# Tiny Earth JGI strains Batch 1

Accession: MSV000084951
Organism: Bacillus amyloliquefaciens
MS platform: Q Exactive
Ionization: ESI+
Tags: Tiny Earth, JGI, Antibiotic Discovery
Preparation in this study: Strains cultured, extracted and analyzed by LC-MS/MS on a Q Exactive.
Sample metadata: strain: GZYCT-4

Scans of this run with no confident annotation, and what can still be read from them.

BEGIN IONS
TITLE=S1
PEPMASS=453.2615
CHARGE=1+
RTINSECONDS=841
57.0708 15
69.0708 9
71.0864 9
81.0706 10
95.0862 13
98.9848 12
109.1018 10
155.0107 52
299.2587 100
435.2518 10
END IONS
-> Mass differences fit H2O to 435.2518. Ion formula probably C21H42O8P+. Class: Glycerophospholipids.

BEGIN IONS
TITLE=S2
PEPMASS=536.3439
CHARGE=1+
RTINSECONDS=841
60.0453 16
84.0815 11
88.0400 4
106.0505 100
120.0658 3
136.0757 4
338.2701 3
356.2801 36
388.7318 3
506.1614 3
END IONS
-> Mass differences fit C6H12O6 to 356.2801. Ion formula probably C26H50NO10+. This scan alone may not settle the call.

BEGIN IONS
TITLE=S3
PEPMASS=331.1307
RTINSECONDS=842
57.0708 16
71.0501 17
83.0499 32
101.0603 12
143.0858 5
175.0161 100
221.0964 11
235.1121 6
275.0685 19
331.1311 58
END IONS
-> Mass differences fit C4H8 to 275.0685. By mass alone: 143.0858 C11H11+, 101.0603 C5H9O2+, 83.0499 C5H7O+. No formula scored well. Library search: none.

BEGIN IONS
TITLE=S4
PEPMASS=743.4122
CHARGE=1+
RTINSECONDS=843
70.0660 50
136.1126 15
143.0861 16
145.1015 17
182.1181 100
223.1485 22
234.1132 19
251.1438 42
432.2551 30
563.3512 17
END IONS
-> [M+H]+ of C40H58N2O11; a weak lead is CC(C=CC=CC=CCNC(=O)C(CC(C)C)OC1OC(CO)C(O)C(O)C1O)=CC=CC=C(C)C(O)CC(=O)NC(C)=CC=CC=CC(C)C(=O)O or something close to it.
Structure candidates for C40H58N2O11 [M+H]+, most likely first: CC(C=CC=CC=CCNC(=O)C(CC(C)C)OC1OC(CO)C(O)C(O)C1O)=CC=CC=C(C)C(O)CC(=O)NC(C)=CC=CC=CC(C)C(=O)O (25%); CC(C=CC=CC=CCNC(=O)C(O)CC(C)C)=CC=CC=C(C)C(O)CC(=O)NC(C)=CC=CC=CC(C)C(=O)OC1OC(CO)C(O)C(O)C1O (3%); other (72%)

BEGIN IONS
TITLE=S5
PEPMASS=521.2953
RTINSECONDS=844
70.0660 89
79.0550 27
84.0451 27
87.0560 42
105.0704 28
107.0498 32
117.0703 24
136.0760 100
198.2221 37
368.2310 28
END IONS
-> By mass alone: 136.0760 C8H10NO+, 117.0703 C9H9+, 107.0498 C7H7O+, 105.0704 C8H9+, 87.0560 C3H7N2O+, 84.0451 C4H6NO+. No formula scored well. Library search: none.

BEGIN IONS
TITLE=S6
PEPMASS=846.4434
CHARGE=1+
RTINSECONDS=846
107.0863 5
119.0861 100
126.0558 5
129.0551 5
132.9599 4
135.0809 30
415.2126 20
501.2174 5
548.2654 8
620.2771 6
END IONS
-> By mass alone: 135.0809 C9H11O+, 129.0551 C6H9O3+, 119.0861 C9H11+. No formula scored well. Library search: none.

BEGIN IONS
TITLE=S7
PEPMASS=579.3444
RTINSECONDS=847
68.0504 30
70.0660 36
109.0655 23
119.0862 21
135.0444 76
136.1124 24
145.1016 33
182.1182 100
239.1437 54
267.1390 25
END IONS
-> Ion formula probably C34H47N2O6+.

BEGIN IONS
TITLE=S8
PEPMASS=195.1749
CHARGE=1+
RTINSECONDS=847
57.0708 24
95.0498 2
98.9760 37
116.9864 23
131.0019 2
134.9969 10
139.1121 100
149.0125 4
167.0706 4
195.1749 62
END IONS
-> Mass differences fit C4H8 to 139.1121. C13H23O+; most likely C13H22O as [M+H]+. No structure assigned.

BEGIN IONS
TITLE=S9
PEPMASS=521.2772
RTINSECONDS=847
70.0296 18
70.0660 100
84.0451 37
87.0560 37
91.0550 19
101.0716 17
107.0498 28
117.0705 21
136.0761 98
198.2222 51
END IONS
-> By mass alone: 136.0761 C8H10NO+, 117.0705 C9H9+, 107.0498 C7H7O+, 101.0716 C4H9N2O+, 91.0550 C7H7+, 87.0560 C3H7N2O+, 84.0451 C4H6NO+. No formula scored well. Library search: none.

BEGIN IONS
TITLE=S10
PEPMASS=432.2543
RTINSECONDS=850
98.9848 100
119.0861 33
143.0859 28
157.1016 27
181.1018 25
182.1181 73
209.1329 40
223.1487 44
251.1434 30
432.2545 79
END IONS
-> By mass alone: 157.1016 C12H13+, 143.0859 C11H11+, 119.0861 C9H11+. No formula scored well. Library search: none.

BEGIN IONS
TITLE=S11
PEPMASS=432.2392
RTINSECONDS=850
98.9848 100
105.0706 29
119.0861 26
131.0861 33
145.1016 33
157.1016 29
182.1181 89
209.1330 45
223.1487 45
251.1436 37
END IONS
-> Ion formula probably C24H34NO6+. This scan alone may not settle the call.

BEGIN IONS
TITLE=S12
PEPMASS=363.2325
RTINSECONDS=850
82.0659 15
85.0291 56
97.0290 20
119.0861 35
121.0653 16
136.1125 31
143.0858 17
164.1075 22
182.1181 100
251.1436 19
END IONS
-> Ion formula probably C25H31O2+. This ion alone may not settle the call.

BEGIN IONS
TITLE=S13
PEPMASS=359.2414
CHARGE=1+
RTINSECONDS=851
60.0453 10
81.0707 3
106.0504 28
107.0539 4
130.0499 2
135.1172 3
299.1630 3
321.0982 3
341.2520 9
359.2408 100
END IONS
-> Composition C17H36NaO6+; not identified further. This ion alone may not settle the call.

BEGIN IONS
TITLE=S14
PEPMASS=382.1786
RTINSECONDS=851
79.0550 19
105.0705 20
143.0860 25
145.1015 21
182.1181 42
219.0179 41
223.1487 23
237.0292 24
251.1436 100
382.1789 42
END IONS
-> By mass alone: 145.1015 C11H13+, 143.0860 C11H11+, 105.0705 C8H9+, 79.0550 C6H7+. No formula scored well. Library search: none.

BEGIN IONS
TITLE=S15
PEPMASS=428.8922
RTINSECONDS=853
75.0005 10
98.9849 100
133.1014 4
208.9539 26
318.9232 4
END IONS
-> [M+H]+ of C9H15Cl6O4P, probably Tris(1,3-dichloro-2-propyl) phosphate, O=P(OC(CCl)CCl)(OC(CCl)CCl)OC(CCl)CCl.

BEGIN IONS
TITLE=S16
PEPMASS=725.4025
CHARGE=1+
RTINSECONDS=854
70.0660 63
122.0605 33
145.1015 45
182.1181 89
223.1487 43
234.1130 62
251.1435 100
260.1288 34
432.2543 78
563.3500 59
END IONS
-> Mass differences fit C6H10O5 to 563.3500. Peaks explained: 251.1435 C18H19O+, 182.1181 C10H16NO2+. Ion formula probably C40H57N2O10+.

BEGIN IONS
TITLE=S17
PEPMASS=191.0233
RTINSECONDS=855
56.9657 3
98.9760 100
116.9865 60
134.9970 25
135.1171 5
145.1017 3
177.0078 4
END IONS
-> Probably not a sample metabolite as such: calcium adduct ion, CaC5H11O5+.

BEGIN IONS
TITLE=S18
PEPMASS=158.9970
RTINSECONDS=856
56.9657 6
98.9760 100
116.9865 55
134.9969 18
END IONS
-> Reads as inorganic or metal-containing ion.

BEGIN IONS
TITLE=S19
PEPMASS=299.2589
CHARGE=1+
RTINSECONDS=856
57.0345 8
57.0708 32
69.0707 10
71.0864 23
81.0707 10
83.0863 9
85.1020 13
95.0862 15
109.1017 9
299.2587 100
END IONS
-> Probably MG 15:0, C18H36O4, as [M+H-H2O]+.

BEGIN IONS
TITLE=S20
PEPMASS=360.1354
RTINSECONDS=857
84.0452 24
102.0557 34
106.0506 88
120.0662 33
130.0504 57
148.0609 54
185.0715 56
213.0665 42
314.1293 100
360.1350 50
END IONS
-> Mass differences fit CH2O2 to 314.1293. Composition C21H18N3O3+; not identified further. Class: Carboxylic acids and derivatives. This scan alone may not settle the call.

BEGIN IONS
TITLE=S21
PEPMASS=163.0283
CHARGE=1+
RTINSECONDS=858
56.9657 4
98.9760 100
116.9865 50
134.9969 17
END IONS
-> Reads as inorganic or metal-containing ion.

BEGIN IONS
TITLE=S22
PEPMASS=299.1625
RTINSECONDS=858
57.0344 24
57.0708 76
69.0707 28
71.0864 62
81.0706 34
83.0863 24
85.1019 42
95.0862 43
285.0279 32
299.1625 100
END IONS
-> C17H24NaO3+; most likely C17H24O3 as [M+Na]+. No structure assigned. This ion alone may not settle the call.

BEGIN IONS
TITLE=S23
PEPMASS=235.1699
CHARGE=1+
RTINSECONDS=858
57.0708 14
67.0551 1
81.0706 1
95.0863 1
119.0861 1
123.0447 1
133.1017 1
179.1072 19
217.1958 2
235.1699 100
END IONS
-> Mass differences fit C4H8 to 179.1072. [M+H]+ of C15H22O2, probably 3,5-Ditert-butyl-4-hydroxybenzaldehyde, CC(C)(C)c1cc(C=O)cc(C(C)(C)C)c1O.
Structure candidates for C15H22O2 [M+H]+, most likely first: 3,5-Ditert-butyl-4-hydroxybenzaldehyde, CC(C)(C)c1cc(C=O)cc(C(C)(C)C)c1O (87%); 3,5-Di-tert-butylsalicylaldehyde, CC(C)(C)c1cc(C=O)c(O)c(C(C)(C)C)c1 (6%); other (7%)

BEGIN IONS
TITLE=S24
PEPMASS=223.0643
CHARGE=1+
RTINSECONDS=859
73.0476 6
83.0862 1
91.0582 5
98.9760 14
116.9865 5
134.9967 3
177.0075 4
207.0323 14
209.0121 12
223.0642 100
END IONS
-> By mass alone: 83.0862 C6H11+. No formula scored well. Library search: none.

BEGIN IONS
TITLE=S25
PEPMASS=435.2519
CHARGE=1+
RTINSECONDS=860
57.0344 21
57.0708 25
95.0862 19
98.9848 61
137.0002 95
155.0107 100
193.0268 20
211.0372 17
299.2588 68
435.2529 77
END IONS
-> Tentatively the lipid LPG 15:0 (C21H43O9P, [M+H-2H2O]+).

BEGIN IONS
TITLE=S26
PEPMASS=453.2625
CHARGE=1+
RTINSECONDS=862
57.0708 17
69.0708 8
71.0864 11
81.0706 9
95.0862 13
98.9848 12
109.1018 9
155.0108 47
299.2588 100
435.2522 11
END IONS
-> Mass differences fit H2O to 435.2522. Fragment formulas: 435.2522 C21H40O7P+, 299.2588 C18H35O3+, 155.0108 C3H8O5P+, 98.9848 H4O4P+, 95.0862 C7H11+, 57.0708 C4H9+. Ion formula probably C21H42O8P+. Class: Glycerophospholipids.

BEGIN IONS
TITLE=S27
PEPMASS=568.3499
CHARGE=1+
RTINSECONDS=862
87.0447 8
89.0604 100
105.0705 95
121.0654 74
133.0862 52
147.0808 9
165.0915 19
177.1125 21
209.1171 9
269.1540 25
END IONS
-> C30H50NO9+; most likely C30H46O9 as [M+NH4]+. No structure assigned.
Structure candidates for C30H46O9 [M+NH4]+, most likely first: CC(c1ccccc1)c1ccc(OCCOCCOCCOCCOCCOCCOCCOCCO)cc1 (in silico) (10%); other (90%)

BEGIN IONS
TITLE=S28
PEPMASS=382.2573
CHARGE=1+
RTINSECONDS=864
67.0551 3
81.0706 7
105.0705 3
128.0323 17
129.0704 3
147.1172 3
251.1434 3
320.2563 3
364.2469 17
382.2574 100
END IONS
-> Mass differences fit H2O to 364.2469. Ion formula probably C19H37NNaO5+.

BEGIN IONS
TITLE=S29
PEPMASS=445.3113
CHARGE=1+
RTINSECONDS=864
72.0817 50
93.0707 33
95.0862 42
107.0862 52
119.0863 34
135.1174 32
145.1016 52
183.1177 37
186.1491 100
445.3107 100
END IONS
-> By mass alone: 145.1016 C11H13+, 135.1174 C10H15+, 119.0863 C9H11+, 107.0862 C8H11+, 95.0862 C7H11+, 93.0707 C7H9+. No formula scored well. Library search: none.

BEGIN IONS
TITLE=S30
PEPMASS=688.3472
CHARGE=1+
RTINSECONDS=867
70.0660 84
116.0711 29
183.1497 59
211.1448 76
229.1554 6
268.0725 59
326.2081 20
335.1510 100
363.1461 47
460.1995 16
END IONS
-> Ion formula probably C36H46N7O7+.

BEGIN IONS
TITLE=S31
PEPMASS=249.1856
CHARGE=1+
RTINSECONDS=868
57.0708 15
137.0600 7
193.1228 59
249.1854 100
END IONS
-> Mass differences fit C4H8 to 193.1228. Peaks explained: 193.1228 C12H17O2+, 137.0600 C8H9O2+, 57.0708 C4H9+. [M+H]+ of C16H24O2, probably 3',5'-Bis(tert-butyl)-4'-hydroxyacetophenone, CC(=O)c1cc(C(C)(C)C)c(O)c(C(C)(C)C)c1.
Structure candidates for C16H24O2 [M+H]+, most likely first: 3',5'-Bis(tert-butyl)-4'-hydroxyacetophenone, CC(=O)c1cc(C(C)(C)C)c(O)c(C(C)(C)C)c1 (76%); 1-(3,5-ditert-butyl-2-hydroxyphenyl)ethanone, CC(=O)c1cc(C(C)(C)C)cc(C(C)(C)C)c1O (3%); 7-tert-butyl-2,2,8-trimethyl-3,4-dihydrochromen-6-ol, Cc1c2c(cc(O)c1C(C)(C)C)CCC(C)(C)O2 (3%); other (18%)

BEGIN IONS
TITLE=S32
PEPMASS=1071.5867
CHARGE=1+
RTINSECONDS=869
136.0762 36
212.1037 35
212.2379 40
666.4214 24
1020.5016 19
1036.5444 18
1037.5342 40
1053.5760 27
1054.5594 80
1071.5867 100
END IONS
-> Mass differences fit NH3 to 1054.5594, H2O to 1053.5760. C50H79N12O14+; most likely C50H78N12O14 as [M+H]+. No structure assigned.
Structure candidates for C50H78N12O14 [M+H]+, most likely first: Iturin A6, CC(C)CCCCCCCCCCC1CC(O)=NC(CC(N)=O)C(O)=NC(Cc2ccc(O)cc2)C(O)=NC(CC(N)=O)C(O)=NC(CCC(N)=O)C(=O)N2CCCC2C(O)=NC(CC(N)=O)C(O)=NC(CO)C(O)=N1 (12%); CCC(C)CCCCCCCCCC1CC(=O)NC(CC(N)=O)C(=O)NC(Cc2ccc(O)cc2)C(=O)NC(CC(N)=O)C(=O)NC(CCC(N)=O)C(=O)N2CCCC2C(=O)NC(CO)C(=O)NC(CC(N)=O)C(=O)N1 (3%); other (85%)

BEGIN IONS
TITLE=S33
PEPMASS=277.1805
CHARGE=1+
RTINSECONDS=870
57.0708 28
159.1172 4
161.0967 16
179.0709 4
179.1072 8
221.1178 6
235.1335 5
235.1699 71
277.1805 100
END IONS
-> Mass differences fit C2H2O to 235.1699. C17H25O3+; most likely C17H24O3 as [M+H]+. No structure assigned.
Structure candidates for C17H24O3 [M+H]+, most likely first: (2,6-ditert-butyl-4-formylphenyl) acetate, CC(=O)Oc1c(C(C)(C)C)cc(C=O)cc1C(C)(C)C (34%); (2,4-ditert-butyl-6-formylphenyl) acetate, CC(=O)Oc1c(C=O)cc(C(C)(C)C)cc1C(C)(C)C (5%); (3,6-ditert-butyl-2-formylphenyl) acetate, CC(=O)Oc1c(C(C)(C)C)ccc(C(C)(C)C)c1C=O (3%); CC(=O)OC=C1C=C(C(C)(C)C)C(=O)C(C(C)(C)C)=C1 (3%); other (55%)

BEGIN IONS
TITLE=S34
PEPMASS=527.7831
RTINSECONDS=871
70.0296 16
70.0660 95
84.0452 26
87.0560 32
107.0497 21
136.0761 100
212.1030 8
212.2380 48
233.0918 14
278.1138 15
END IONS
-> By mass alone: 136.0761 C8H10NO+, 107.0497 C7H7O+, 87.0560 C3H7N2O+, 84.0452 C4H6NO+. No formula scored well. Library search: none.
